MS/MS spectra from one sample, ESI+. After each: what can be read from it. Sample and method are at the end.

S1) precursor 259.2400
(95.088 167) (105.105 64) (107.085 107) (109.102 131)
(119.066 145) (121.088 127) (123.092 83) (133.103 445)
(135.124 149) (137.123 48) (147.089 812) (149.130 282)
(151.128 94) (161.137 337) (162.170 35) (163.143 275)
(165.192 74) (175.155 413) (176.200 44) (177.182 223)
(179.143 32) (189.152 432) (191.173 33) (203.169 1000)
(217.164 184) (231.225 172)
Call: Ion formula C19H31+; adduct and structure open. A better scan would help confirm this. Much of the strong signal is not assigned to this ion. RT = 28.7 min

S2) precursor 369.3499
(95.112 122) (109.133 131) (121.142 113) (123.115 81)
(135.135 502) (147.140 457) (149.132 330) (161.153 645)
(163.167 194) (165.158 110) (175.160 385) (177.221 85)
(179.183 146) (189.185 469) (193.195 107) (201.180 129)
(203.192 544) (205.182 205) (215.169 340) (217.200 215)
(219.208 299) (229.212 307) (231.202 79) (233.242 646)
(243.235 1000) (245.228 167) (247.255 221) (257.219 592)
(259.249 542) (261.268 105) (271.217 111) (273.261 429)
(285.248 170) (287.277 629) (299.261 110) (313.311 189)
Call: Tentative composition C27H45+. A better scan would help confirm this. Much of the strong signal is not assigned to this ion. RT = 28.6 min

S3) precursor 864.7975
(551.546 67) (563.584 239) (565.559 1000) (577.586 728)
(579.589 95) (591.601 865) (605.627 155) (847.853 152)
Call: Ion formula C54H106NO6+; adduct and structure open. A better scan would help confirm this. RT = 28.6 min

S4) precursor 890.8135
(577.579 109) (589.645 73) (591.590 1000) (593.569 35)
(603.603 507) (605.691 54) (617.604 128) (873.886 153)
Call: Tentative composition C56H108NO6+. A better scan would help confirm this. RT = 28.6 min

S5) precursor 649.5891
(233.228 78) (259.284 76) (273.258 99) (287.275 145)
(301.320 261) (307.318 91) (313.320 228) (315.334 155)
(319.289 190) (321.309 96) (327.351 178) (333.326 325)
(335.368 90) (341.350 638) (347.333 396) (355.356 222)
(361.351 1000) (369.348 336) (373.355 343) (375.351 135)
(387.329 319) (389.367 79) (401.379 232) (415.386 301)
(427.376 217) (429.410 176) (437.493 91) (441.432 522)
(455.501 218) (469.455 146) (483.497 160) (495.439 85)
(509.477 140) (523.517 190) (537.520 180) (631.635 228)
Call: Tentative composition C45H77O2+. A better scan would help confirm this. Much of the strong signal is not assigned to this ion. RT = 28.7 min

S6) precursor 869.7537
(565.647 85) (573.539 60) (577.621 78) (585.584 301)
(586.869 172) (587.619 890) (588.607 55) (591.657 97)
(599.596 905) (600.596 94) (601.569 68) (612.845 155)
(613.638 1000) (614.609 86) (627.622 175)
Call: Ion formula C54H102NaO6+; adduct and structure open. A better scan would help confirm this. RT = 28.5 min

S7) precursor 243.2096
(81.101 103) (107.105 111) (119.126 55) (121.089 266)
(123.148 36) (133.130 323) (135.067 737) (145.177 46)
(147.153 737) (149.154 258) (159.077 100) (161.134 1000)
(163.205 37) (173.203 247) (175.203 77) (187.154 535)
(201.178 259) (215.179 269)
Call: Ion formula C18H27+; adduct and structure open. A better scan would help confirm this. Much of the strong signal is not assigned to this ion. RT = 28.6 min

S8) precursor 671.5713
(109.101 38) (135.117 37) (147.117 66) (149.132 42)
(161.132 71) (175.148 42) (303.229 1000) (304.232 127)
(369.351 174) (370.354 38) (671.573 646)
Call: Tentatively the lipid CE 18:2 (C45H76O2, [M+Na]+). RT = 28.6 min.
Fragment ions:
- 671.573 precursor
- 369.351 C27H45+
- 303.229 C18H32NaO2+
- 175.148 C13H19+
- 161.132 C12H17+
- 149.132 C11H17+
- 147.117 C11H15+

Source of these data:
Acquired on: LTQ Velos ETD
Method: LC-MS/MS lipidomics positive mode
Run type: pooled QC
Title: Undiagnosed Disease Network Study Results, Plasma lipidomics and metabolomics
